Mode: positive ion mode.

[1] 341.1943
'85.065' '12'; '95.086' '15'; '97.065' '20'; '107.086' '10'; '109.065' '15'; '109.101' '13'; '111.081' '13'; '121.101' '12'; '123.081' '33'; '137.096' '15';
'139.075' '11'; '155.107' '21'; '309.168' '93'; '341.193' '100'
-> Precursor loses CH4O to 309.168. Tentative composition C16H30NaO6+. This ion alone may not settle the call. Observed at 531 s.

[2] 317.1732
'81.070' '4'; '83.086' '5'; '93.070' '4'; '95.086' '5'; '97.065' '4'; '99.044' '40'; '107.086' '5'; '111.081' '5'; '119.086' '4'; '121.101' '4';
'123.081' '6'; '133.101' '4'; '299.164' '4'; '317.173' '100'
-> Tentative composition C17H26NaO4+. This ion alone may not settle the call. Observed at 553 s.

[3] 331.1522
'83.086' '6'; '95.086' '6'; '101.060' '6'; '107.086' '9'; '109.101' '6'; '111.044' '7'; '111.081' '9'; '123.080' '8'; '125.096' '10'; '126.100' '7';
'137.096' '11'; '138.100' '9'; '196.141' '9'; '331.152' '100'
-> Tentative composition C17H24NaO5+. Observed at 553 s.

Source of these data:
Source given for the study: environmental samples
MS platform: Q Exactive
Preparation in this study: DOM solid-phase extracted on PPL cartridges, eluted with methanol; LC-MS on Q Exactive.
This injection: material: seawater dissolved organic matter (PPL extract); setting: water depth 900 m; extract: PPL solid-phase extraction, methanol
Project: DOM - Patagonia Fjord
Tags: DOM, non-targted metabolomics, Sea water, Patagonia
